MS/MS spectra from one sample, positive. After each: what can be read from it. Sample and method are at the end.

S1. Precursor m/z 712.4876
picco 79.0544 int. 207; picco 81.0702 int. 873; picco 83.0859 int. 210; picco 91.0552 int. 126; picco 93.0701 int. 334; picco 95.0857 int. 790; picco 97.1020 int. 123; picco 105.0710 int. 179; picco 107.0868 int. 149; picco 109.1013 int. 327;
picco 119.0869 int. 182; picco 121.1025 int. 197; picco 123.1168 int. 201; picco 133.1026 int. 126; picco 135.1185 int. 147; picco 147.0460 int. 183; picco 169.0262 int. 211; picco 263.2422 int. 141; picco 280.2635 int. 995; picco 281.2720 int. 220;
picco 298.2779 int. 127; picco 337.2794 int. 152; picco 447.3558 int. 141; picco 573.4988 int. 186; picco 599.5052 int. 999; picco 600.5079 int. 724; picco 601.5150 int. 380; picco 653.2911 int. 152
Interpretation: By mass alone: 123.1168 C9H15+, 109.1013 C8H13+, 97.1020 C7H13+, 95.0857 C7H11+, 93.0701 C7H9+, 83.0859 C6H11+, 81.0702 C6H9+, 79.0544 C6H7+. No confident formula. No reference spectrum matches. It comes off at 292 s.

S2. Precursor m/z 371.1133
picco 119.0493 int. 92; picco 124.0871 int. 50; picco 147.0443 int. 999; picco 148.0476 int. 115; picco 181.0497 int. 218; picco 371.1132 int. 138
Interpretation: Ion C20H19O7+, likely [M+H]+ of C20H18O7; structure open. (p = 0.75). It comes off at 294 s.
Ranked candidates for C20H18O7 [M+H]+: COc1cc(C=CC(=O)OC(=O)C=Cc2ccc(O)cc2)cc(OC)c1O (0.11) | COc1cc(C=CC(=O)Oc2ccc(C=CC(=O)O)cc2)cc(OC)c1O (in silico) (0.05) | COc1cc(C=CC(=O)O)cc(OC)c1OC(=O)C=Cc1ccc(O)cc1 (in silico) (0.03) | something else (0.81)
Annotated peaks: 119.0493: C8H7O+ | 147.0443: C9H7O2+ | 181.0497: C9H9O4+ | 371.1132: C20H19O7+ (precursor)

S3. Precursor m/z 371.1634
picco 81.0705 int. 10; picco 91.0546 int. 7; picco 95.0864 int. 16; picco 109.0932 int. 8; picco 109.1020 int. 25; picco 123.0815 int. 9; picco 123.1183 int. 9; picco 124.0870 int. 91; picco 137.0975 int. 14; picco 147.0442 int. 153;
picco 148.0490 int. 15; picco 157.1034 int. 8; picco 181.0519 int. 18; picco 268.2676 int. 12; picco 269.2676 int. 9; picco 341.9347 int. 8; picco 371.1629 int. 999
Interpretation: By mass alone: 124.0870 C6H10N3+, 109.1020 C8H13+, 95.0864 C7H11+, 81.0705 C6H9+. No confident formula. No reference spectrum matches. It comes off at 301 s.

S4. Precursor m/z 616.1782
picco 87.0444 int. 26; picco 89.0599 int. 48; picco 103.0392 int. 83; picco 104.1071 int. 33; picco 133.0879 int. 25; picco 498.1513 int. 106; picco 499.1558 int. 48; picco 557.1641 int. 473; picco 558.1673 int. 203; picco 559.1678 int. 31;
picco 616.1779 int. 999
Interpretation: By mass alone: 104.1071 C5H14NO+, 103.0392 C4H7O3+, 89.0599 C4H9O2+, 87.0444 C4H7O2+. No confident formula. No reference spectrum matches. It comes off at 308 s.

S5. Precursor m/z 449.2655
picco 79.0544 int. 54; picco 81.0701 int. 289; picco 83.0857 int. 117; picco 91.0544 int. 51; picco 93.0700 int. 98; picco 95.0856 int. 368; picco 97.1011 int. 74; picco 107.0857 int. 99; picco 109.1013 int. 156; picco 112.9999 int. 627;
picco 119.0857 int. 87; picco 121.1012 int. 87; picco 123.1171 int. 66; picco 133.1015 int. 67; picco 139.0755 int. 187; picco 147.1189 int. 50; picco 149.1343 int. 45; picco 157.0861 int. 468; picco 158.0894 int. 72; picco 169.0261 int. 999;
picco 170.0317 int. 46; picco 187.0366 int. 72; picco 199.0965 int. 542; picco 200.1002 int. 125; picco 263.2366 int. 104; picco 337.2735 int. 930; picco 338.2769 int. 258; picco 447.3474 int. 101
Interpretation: Ion C22H42O7P+, likely [M+H]+ of C22H41O7P; structure open. A better scan would help confirm this. (p = 0.80). It comes off at 320 s.
Ranked candidates for C22H41O7P [M+H]+: CCCCCC=CCC=CCCCCCCCC(=O)OCC(O)COP(=O)(O)OC (0.34) | CCCCCC=CCC=CCCCCCCCC(=O)OC(CO)COP(=O)(O)OC (in silico) (0.03) | something else (0.63)
Annotated peaks: 79.0544: C6H7+ | 81.0701: C6H9+ | 83.0857: C6H11+ | 91.0544: C7H7+ | 93.0700: C7H9+ | 95.0856: C7H11+ | 97.1011: C7H13+ | 107.0857: C8H11+ | 109.1013: C8H13+ | 112.9999: CH6O4P+ | 119.0857: C9H11+ | 121.1012: C9H13+ | 123.1171: C9H15+ | 133.1015: C10H13+ | 139.0755: C8H11O2+ | 157.0861: C8H13O3+ | 169.0261: C4H10O5P+ | 187.0366: C4H12O6P+ | 199.0965: C10H15O4+ | 263.2366: C18H31O+ | 337.2735: C21H37O3+

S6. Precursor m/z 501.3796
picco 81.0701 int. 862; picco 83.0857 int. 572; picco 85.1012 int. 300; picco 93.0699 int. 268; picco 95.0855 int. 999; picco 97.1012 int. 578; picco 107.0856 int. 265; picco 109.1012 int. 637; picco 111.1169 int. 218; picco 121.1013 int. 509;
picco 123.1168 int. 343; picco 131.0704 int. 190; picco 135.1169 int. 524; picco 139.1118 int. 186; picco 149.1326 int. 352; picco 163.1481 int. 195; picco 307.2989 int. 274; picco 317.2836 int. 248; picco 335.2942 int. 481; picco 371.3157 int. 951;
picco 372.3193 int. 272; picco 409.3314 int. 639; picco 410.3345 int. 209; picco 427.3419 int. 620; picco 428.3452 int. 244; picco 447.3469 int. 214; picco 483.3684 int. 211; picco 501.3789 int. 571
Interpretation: Precursor loses H2O to 483.3684, 3 H2O to 447.3469. Formula candidates: C28H53O7+ 0.88. If right, neutral C28H52O7, [M+H]+. Under C28H53O7+: main product ions: 483.3684 C28H51O6+, 447.3469 C28H47O4+, 427.3419 C25H47O5+, 409.3314 C25H45O4+, 371.3157 C22H43O4+, 335.2942 C22H39O2+, 307.2989 C21H39O+, 163.1481 C12H19+, 149.1326 C11H17+, 139.1118 C9H15O+, 135.1169 C10H15+, 131.0704 C6H11O3+, 123.1168 C9H15+, 121.1013 C9H13+, 111.1169 C8H15+, 109.1012 C8H13+, 107.0856 C8H11+, 97.1012 C7H13+, 95.0855 C7H11+, 93.0699 C7H9+, 85.1012 C6H13+, 83.0857 C6H11+, 81.0701 C6H9+. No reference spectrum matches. It comes off at 322 s.

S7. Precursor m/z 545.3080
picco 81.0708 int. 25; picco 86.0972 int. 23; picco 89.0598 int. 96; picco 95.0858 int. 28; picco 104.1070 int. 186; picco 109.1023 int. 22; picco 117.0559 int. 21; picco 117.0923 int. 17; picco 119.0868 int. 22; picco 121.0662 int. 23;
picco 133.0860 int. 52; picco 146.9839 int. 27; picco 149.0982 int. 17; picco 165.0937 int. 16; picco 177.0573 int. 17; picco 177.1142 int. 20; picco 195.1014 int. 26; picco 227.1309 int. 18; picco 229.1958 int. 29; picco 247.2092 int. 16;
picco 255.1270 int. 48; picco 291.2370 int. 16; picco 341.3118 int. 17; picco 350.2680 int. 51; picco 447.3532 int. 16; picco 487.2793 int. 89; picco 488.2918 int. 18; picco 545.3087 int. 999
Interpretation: By mass alone: 133.0860 C6H13O3+, 104.1070 C5H14NO+, 95.0858 C7H11+, 89.0598 C4H9O2+, 86.0972 C5H12N+. Commonly read as 133.0860 (polyethylene glycol unit), 104.1070 (choline), 89.0598 (polyethylene glycol unit), though other structures fit. No confident formula. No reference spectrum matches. It comes off at 324 s.

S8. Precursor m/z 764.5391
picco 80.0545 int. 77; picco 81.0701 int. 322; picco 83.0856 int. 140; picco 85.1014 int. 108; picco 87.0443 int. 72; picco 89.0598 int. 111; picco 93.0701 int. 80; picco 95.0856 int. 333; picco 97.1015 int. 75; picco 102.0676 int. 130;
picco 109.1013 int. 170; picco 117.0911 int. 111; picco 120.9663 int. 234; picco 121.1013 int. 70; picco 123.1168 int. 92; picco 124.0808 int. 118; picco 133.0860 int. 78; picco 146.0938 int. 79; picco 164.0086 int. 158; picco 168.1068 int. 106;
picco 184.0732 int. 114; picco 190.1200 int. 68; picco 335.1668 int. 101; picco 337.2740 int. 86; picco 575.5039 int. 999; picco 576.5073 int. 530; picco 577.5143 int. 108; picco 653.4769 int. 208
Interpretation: By mass alone: 133.0860 C6H13O3+, 123.1168 C9H15+, 121.1013 C9H13+, 117.0911 C6H13O2+, 109.1013 C8H13+, 97.1015 C7H13+, 95.0856 C7H11+, 93.0701 C7H9+, 89.0598 C4H9O2+, 87.0443 C4H7O2+, 85.1014 C6H13+, 83.0856 C6H11+, 81.0701 C6H9+. No confident formula. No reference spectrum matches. It comes off at 328 s.

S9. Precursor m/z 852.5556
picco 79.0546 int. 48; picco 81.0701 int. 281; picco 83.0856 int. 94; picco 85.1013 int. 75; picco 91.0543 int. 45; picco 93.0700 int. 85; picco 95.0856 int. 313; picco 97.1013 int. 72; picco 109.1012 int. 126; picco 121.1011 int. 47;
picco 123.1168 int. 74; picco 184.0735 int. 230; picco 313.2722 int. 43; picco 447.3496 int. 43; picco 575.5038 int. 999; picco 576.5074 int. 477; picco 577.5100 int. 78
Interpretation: Ion formula probably C43H83NO13P+. Likely class: Glycerophospholipids. (p = 0.88). It comes off at 337 s.
Annotated peaks: 79.0546: C6H7+ | 81.0701: C6H9+ | 83.0856: C6H11+ | 85.1013: C6H13+ | 91.0543: C7H7+ | 93.0700: C7H9+ | 95.0856: C7H11+ | 97.1013: C7H13+ | 109.1012: C8H13+ | 121.1011: C9H13+ | 123.1168: C9H15+ | 184.0735: C5H15NO4P+ | 575.5038: C37H67O4+

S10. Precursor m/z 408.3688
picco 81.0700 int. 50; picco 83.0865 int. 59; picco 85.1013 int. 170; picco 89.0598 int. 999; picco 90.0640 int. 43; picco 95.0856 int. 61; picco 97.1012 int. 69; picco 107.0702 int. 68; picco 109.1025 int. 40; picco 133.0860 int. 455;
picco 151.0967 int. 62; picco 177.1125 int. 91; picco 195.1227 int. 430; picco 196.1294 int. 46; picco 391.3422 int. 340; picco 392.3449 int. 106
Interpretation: Tentatively 2-[2-[2-(2-tetradecoxyethoxy)ethoxy]ethoxy]ethanol, CCCCCCCCCCCCCCOCCOCCOCCOCCO or a related isomer (C22H46O5, [M+NH4]+). Likely class: Organooxygen compounds. (p = 0.69). It comes off at 344 s.
Ranked candidates for C22H46O5 [M+NH4]+: 2-[2-[2-(2-tetradecoxyethoxy)ethoxy]ethoxy]ethanol, CCCCCCCCCCCCCCOCCOCCOCCOCCO (0.69) | something else (0.31)
Annotated peaks: 81.0700: C6H9+ | 83.0865: C6H11+ | 85.1013: C6H13+ | 95.0856: C7H11+ | 97.1012: C7H13+ | 107.0702: C4H11O3+ | 151.0967: C6H15O4+ | 195.1227: C8H19O5+ | 391.3422: C22H47O5+ (loss of NH3)

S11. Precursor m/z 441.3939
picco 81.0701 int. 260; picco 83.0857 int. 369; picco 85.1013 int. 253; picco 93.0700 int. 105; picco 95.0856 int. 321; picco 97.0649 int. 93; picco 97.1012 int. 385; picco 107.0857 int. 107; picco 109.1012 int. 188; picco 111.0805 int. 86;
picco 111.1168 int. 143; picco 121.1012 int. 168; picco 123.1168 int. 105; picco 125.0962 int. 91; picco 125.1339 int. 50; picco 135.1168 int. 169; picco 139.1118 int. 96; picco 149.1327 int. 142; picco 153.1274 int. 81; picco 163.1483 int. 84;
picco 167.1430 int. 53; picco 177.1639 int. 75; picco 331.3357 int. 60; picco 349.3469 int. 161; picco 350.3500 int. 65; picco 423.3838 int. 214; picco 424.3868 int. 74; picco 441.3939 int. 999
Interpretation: A weak lead: MG 24:1, C27H52O4, [M+H]+. (p = 0.59). It comes off at 351 s.
Annotated peaks: 81.0701: C6H9+ | 83.0857: C6H11+ | 85.1013: C6H13+ | 93.0700: C7H9+ | 95.0856: C7H11+ | 97.0649: C6H9O+ | 97.1012: C7H13+ | 107.0857: C8H11+ | 109.1012: C8H13+ | 111.0805: C7H11O+ | 111.1168: C8H15+ | 121.1012: C9H13+ | 123.1168: C9H15+ | 125.0962: C8H13O+ | 135.1168: C10H15+ | 139.1118: C9H15O+ | 149.1327: C11H17+ | 153.1274: C10H17O+ | 163.1483: C12H19+ | 167.1430: C11H19O+ | 177.1639: C13H21+ | 331.3357: C24H43+ | 349.3469: C24H45O+ (loss of C3H8O3) | 423.3838: C27H51O3+ (loss of H2O) | 441.3939: C27H53O4+ (precursor)

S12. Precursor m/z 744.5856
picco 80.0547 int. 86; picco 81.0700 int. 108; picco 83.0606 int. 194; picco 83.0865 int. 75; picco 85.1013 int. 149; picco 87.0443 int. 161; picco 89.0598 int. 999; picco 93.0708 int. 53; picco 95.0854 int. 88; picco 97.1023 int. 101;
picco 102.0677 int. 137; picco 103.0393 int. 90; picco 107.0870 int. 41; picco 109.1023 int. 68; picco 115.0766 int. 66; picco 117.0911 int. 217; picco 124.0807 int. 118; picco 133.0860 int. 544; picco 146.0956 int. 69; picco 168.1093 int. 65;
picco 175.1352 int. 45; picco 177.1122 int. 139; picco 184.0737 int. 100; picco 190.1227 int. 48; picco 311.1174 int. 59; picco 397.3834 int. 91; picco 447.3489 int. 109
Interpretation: By mass alone: 133.0860 C6H13O3+, 117.0911 C6H13O2+, 103.0393 C4H7O3+, 95.0854 C7H11+, 89.0598 C4H9O2+, 87.0443 C4H7O2+, 85.1013 C6H13+, 83.0606 C4H7N2+, 81.0700 C6H9+. Commonly read as 133.0860 (polyethylene glycol unit), 89.0598 (polyethylene glycol unit), though other structures fit. No confident formula. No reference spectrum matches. It comes off at 355 s.

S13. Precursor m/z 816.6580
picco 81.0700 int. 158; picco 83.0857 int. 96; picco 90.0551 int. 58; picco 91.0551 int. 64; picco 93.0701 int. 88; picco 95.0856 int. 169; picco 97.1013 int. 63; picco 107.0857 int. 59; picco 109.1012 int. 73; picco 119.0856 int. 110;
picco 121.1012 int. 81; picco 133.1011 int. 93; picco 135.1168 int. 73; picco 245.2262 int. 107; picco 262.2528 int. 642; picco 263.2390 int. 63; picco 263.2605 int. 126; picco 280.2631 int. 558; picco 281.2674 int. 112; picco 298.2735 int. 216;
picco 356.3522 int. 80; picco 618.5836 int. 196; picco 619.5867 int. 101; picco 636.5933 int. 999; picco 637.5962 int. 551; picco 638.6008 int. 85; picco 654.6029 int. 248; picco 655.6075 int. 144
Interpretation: Ion C46H90NO10+, likely [M+H]+ of C46H89NO10; structure open. (p = 0.85). It comes off at 358 s.
Annotated peaks: 81.0700: C6H9+ | 83.0857: C6H11+ | 90.0551: C3H8NO2+ | 91.0551: C7H7+ | 93.0701: C7H9+ | 95.0856: C7H11+ | 97.1013: C7H13+ | 107.0857: C8H11+ | 109.1012: C8H13+ | 119.0856: C9H11+ | 121.1012: C9H13+ | 133.1011: C10H13+ | 135.1168: C10H15+ | 245.2262: C18H29+ | 262.2528: C18H32N+ | 280.2631: C18H34NO+ | 298.2735: C18H36NO2+ | 356.3522: C22H46NO2+ | 618.5836: C40H76NO3+ | 636.5933: C40H78NO4+ | 654.6029: C40H80NO5+

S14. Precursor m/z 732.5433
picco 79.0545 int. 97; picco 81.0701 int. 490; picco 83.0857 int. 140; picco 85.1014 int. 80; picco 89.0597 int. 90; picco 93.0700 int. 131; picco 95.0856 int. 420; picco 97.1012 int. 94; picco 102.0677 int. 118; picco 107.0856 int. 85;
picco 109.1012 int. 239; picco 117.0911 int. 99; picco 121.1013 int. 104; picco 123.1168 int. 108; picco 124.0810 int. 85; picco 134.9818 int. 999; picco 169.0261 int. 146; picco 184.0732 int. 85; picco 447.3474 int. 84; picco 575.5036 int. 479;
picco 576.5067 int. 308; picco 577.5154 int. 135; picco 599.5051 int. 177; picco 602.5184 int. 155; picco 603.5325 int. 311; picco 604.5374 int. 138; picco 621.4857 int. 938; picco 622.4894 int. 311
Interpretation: Ion formula probably C36H78NO13+. A better scan would help confirm this. It comes off at 362 s.

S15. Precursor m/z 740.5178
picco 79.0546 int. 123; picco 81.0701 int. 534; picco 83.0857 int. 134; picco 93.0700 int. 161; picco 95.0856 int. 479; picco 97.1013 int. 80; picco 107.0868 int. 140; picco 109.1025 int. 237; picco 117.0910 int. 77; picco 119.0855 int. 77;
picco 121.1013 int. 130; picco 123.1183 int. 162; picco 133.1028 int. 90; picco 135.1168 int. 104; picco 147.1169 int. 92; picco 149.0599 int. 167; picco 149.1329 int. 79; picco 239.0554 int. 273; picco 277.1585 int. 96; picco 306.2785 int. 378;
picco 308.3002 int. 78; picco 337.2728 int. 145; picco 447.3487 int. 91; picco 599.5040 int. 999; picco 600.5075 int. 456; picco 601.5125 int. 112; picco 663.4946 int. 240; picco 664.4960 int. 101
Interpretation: By mass alone: 149.1329 C11H17+, 147.1169 C11H15+, 135.1168 C10H15+, 121.1013 C9H13+, 119.0855 C9H11+, 117.0910 C6H13O2+, 97.1013 C7H13+, 95.0856 C7H11+, 93.0700 C7H9+, 83.0857 C6H11+, 81.0701 C6H9+, 79.0546 C6H7+. No confident formula. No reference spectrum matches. It comes off at 362 s.

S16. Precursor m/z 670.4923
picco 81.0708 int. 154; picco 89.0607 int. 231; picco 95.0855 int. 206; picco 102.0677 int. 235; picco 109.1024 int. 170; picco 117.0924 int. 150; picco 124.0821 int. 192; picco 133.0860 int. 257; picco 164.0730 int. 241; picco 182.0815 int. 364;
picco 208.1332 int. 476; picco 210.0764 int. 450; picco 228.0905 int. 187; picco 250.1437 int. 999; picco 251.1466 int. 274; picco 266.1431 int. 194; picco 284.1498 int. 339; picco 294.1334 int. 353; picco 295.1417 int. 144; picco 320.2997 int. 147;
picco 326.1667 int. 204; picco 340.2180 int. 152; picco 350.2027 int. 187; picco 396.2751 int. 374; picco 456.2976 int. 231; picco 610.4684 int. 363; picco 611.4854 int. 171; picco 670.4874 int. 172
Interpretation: By mass alone: 133.0860 C6H13O3+, 95.0855 C7H11+. Commonly read as 133.0860 (polyethylene glycol unit), though other structures fit. No confident formula. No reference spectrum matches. It comes off at 368 s.

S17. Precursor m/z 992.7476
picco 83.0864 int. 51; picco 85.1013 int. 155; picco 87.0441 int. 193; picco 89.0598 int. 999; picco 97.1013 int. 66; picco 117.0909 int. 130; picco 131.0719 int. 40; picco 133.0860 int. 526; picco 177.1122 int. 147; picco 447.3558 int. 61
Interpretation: Tentatively CCCCCCCCCCCCCCCCCCOCCOCCOCCOCCOCCOCCOCCOCCOCCOCCOCCOCCOCCOCCOCCOCCO or a related isomer (C50H102O17, [M+NH4]+). (p = 0.53). It comes off at 371 s.
Ranked candidates for C50H102O17 [M+NH4]+: CCCCCCCCCCCCCCCCCCOCCOCCOCCOCCOCCOCCOCCOCCOCCOCCOCCOCCOCCOCCOCCOCCO (0.53) | CC(C)CCCCCCCCCCCCCCCOCCOCCOCCOCCOCCOCCOCCOCCOCCOCCOCCOCCOCCOCCOCCOCCO (0.04) | something else (0.43)
Annotated peaks: 83.0864: C6H11+ | 85.1013: C6H13+ | 87.0441: C4H7O2+ | 89.0598: C4H9O2+ | 97.1013: C7H13+ | 117.0909: C6H13O2+ | 133.0860: C6H13O3+ | 177.1122: C8H17O4+

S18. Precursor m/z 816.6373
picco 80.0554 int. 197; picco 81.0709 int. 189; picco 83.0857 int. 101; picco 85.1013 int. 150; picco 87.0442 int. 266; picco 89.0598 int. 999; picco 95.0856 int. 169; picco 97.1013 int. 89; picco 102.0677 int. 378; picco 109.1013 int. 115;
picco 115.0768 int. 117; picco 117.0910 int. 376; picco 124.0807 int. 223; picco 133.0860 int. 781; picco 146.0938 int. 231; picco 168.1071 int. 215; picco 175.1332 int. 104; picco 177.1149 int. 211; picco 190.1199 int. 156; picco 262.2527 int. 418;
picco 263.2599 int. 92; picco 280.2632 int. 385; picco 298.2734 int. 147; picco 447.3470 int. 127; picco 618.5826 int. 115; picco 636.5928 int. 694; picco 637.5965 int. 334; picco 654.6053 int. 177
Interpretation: Ion formula probably C42H90NO13+. Likely class: Organooxygen compounds. A better scan would help confirm this. (p = 0.88). It comes off at 373 s.
Annotated peaks: 81.0709: C6H9+ | 83.0857: C6H11+ | 85.1013: C6H13+ | 87.0442: C4H7O2+ | 89.0598: C4H9O2+ | 95.0856: C7H11+ | 97.1013: C7H13+ | 109.1013: C8H13+ | 117.0910: C6H13O2+ | 133.0860: C6H13O3+ | 175.1332: C9H19O3+ | 177.1149: C11H15NO+• | 262.2527: C18H32N+ | 280.2632: C18H34NO+ | 298.2734: C18H36NO2+ | 447.3470: C28H47O4+ | 618.5826: C40H76NO3+ | 636.5928: C40H78NO4+ | 654.6053: C40H80NO5+

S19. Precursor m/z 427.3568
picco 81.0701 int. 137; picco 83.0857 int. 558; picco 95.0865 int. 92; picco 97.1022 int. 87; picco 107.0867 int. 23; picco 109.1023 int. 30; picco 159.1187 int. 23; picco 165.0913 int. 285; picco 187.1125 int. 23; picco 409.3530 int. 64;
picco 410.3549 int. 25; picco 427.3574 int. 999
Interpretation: Ion C29H47O2+, likely [M+H]+ of C29H46O2; structure open. Likely class: Steroids and steroid derivatives. A better scan would help confirm this. (p = 0.71). It comes off at 375 s.
Ranked candidates for C29H46O2 [M+H]+: Stigmast-4-ene-3,6-dione, CCC(CCC(C)C1CCC2C3CC(=O)C4=CC(=O)CCC4(C)C3CCC12C)C(C)C (0.35) | CCC(CCC(C)C1CCC2(C)C1CCC1C2CC(=O)C2=CC(=O)CCC21C)C(C)C (0.05) | Stigmast-5-ene-3,7-dione, CCC(CCC(C)C1CCC2C3C(=O)C=C4CC(=O)CCC4(C)C3CCC12C)C(C)C (0.03) | something else (0.57)
Annotated peaks: 81.0701: C6H9+ | 83.0857: C6H11+ | 95.0865: C7H11+ | 97.1022: C7H13+ | 165.0913: C10H13O2+ | 187.1125: C13H15O+ | 427.3574: C29H47O2+ (precursor)

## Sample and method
Sample origin: Zea mays
Mass spectrometer: Q-Exactive
Preparation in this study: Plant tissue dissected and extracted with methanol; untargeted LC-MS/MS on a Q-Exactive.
Extract: methanol
Material: corn plant tissue
Treatment: untreated control
Title: Corn-Bacillus Interaction V
Keywords: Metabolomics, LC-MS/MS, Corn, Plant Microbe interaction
